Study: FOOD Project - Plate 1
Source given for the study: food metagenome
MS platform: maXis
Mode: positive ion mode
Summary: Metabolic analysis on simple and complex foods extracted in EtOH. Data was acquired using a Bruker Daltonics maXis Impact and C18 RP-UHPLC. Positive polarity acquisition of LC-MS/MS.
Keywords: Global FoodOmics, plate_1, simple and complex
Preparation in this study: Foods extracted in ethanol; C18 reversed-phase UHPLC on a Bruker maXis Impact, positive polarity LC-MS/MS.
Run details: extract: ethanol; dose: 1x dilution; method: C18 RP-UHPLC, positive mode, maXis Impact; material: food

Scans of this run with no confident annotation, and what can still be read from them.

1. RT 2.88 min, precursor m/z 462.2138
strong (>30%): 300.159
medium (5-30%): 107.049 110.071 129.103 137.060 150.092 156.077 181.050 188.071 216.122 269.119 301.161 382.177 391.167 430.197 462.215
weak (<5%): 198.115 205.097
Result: Mass differences fit C6H10O5 to 300.159. Fragments with one fitting formula: 156.077 C6H10N3O2+, 129.103 C6H13N2O+.

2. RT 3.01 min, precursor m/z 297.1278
strong (>30%): 104.053 [C4H10NS+] 120.081 [C8H10N+]
medium (5-30%): 61.012 91.055 [C7H7+] 103.054 [C8H7+] 121.082 129.102 [C6H13N2O+] 131.052 [C6H11OS+] 149.064 [C6H13O2S+] 163.042 [C6H11O3S+] 166.085 175.085 186.095 [C9H16NOS+] 221.055 249.125 [C13H17N2O3+ loss of CH4S]
weak (<5%): 161.061 [C10H9O2+] 167.088 203.119 [C12H15N2O+ loss of C2H6O2S]
Result: Likely H-Met-Phe-OH, CSCCC(N)C(=O)NC(Cc1ccccc1)C(=O)O or a close isomer (C14H20N2O3S, [M+H]+). Estimated probability 0.82.
Structure candidates for C14H20N2O3S [M+H]+, most likely first: H-Met-Phe-OH, CSCCC(N)C(=O)NC(Cc1ccccc1)C(=O)O 82%; other 18%

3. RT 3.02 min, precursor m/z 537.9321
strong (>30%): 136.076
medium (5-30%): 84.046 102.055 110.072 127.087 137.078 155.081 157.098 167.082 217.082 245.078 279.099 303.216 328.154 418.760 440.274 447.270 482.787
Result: Fragments with one fitting formula: 102.055 C4H8NO2+, 84.046 C4H6NO+.

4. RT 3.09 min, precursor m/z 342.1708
strong (>30%): 237.092 [C16H13O2+] 265.087 [C17H13O3+ loss of C3H11NO] 282.089 [C17H14O4+•] 297.112 [C18H17O4+ loss of C2H7N] 342.171 [precursor]
medium (5-30%): 191.086 [C15H11+] 202.108 [C9H16NO4+] 207.082 209.096 [C15H13O+] 219.081 222.069 [C15H10O2+•] 238.097 266.091 267.100 283.094 284.106 298.117 299.128 [C18H19O4+ loss of C2H5N]
Result: The ion is C20H24NO4+. Likely class: Aporphines. Estimated probability 1.00.
Structure candidates for C20H23NO4 [M+H]+, most likely first: Magnoflorine, COc1cc2c3c(c1[O-])-c1c(ccc(OC)c1O)CC3[N+](C)(C)CC2 30%; other 70%

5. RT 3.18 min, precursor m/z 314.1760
strong (>30%): 107.049 [C7H7O+] 269.118 [C17H17O3+ loss of C2H7N] 314.176 [precursor]
medium (5-30%): 115.055 [C9H7+] 121.065 [C8H9O+] 137.060 [C8H9O2+] 143.050 [C10H7O+] 145.064 [C10H9O+] 175.076 [C11H11O2+] 177.092 [C11H13O2+] 192.102 [C11H14NO2+] 209.097 [C15H13O+] 237.092 [C16H13O2+ loss of C3H11NO] 270.120 271.133 [C17H19O3+ loss of C2H5N]
weak (<5%): 108.052 193.108 238.097
Result: [M]+ of C19H24NO3; a weak lead is Lotusine, COc1cc2c(cc1O)CC[N+](C)(C)C2Cc1ccc(O)cc1 or something close to it. Estimated probability 0.58.

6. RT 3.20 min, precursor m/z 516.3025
strong (>30%): 89.060 [C4H9O2+] 99.045 [C5H7O2+] 111.044 [C6H7O2+] 133.086 [C6H13O3+] 155.071 [C8H11O3+] 499.277 [C22H43O12+ loss of NH3]
medium (5-30%): 87.045 [C4H7O2+] 125.060 [C7H9O2+] 129.055 [C6H9O3+] 131.070 [C6H11O3+] 137.060 [C8H9O2+] 173.082 [C8H13O4+] 175.096 [C8H15O4+] 177.113 [C8H17O4+] 195.123 [C8H19O5+] 261.134 [C12H21O6+] 305.159 500.281
Result: Best ion formula, uncertain: C22H46NO12+. Estimated probability 0.69.
Structure candidates for C22H42O12 [M+NH4]+, most likely first: OCCOCCOCCOCCOC1COC2C(OCCOCCOCCOCCO)COC12 28%; O=C(CCCCC(=O)OCCOCCOCCOCCO)OCCOCCOCCOCCO 6%; OCCOCCOCCOCCOCCOC1COC2C(OCCOCCOCCO)COC12 (in silico) 3%; other 63%

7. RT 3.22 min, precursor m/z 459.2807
strong (>30%): 89.060 [C4H9O2+ (*CCOCCO)] 133.086 [C6H13O3+ (*CCOCCOCCO)]
medium (5-30%): 87.044 [C4H7O2+] 90.063 134.089 177.112 [C8H17O4+ (*CCOCCOCCOCCO)] 178.087 246.133
weak (<5%): 70.066 86.098 107.071 110.071 120.080 129.102 136.076 178.119 216.126 325.119
Result: Likely decaethylene glycol, OCCOCCOCCOCCOCCOCCOCCOCCOCCOCCO (C20H42O11, [M+H]+). Estimated probability 0.88.
Structure candidates for C20H42O11 [M+H]+, most likely first: decaethylene glycol, OCCOCCOCCOCCOCCOCCOCCOCCOCCOCCO 88%; other 12%

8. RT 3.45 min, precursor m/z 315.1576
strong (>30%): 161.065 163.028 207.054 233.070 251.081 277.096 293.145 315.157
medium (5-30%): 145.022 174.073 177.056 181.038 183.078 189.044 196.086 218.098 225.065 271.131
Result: Not annotated.

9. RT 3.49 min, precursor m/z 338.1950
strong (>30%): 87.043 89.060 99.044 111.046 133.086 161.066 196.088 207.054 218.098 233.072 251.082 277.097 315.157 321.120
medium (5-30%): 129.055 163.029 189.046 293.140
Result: Fragments with one fitting formula: 89.060 C4H9O2+. Possible markers: 89.060 (polyethylene glycol unit).

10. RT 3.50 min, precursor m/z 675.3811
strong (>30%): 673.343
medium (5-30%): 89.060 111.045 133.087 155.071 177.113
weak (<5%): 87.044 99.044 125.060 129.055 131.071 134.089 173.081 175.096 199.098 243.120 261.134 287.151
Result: Best ion formula, uncertain: C30H59O16+. Another ion of the same compound would help confirm this. Much of the strong signal is not assigned to this ion.

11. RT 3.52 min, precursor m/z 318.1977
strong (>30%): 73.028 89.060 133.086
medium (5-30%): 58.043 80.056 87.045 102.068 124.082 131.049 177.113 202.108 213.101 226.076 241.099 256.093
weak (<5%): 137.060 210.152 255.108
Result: Fragments with one fitting formula: 89.060 C4H9O2+, 87.045 C4H7O2+, 73.028 C3H5O2+. Possible markers: 89.060 (polyethylene glycol unit).

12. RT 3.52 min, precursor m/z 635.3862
strong (>30%): 89.060 [C4H9O2+ (*CCOCCO)] 133.086 [C6H13O3+ (*CCOCCOCCO)] 177.113 [C8H17O4+ (*CCOCCOCCOCCO)]
medium (5-30%): 87.044 [C4H7O2+] 131.070 [C6H11O3+] 134.089 175.098 [C8H15O4+] 221.138 [C10H21O5+ (*CCOCCOCCOCCOCCO)]
weak (<5%): 90.063 117.092 178.115 635.381 [precursor]
Result: Likely HO-PEG14-OH, OCCOCCOCCOCCOCCOCCOCCOCCOCCOCCOCCOCCOCCOCCO (C28H58O15, [M+H]+). Estimated probability 0.82.
Structure candidates for C28H58O15 [M+H]+, most likely first: HO-PEG14-OH, OCCOCCOCCOCCOCCOCCOCCOCCOCCOCCOCCOCCOCCOCCO 82%; other 18%

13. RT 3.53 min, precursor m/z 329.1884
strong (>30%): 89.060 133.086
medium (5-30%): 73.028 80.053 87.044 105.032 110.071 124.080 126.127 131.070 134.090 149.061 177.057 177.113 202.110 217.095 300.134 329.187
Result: Fragments with one fitting formula: 110.071 C5H8N3+, 89.060 C4H9O2+, 87.044 C4H7O2+, 73.028 C3H5O2+. Possible markers: 89.060 (polyethylene glycol unit).

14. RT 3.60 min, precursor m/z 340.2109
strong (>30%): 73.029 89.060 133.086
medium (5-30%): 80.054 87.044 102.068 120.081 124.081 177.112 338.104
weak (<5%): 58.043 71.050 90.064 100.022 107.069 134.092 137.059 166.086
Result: Fragments with one fitting formula: 120.081 C8H10N+, 89.060 C4H9O2+, 87.044 C4H7O2+, 73.029 C3H5O2+. Possible markers: 89.060 (polyethylene glycol unit). Formula candidates: C18H30NO5+ (score 0.19, explains 68%).

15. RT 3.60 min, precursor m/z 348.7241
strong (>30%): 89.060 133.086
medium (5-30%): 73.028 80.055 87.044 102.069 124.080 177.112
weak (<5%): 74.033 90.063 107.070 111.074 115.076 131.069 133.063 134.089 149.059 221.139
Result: Fragments with one fitting formula: 89.060 C4H9O2+, 87.044 C4H7O2+, 73.028 C3H5O2+. Possible markers: 89.060 (polyethylene glycol unit).
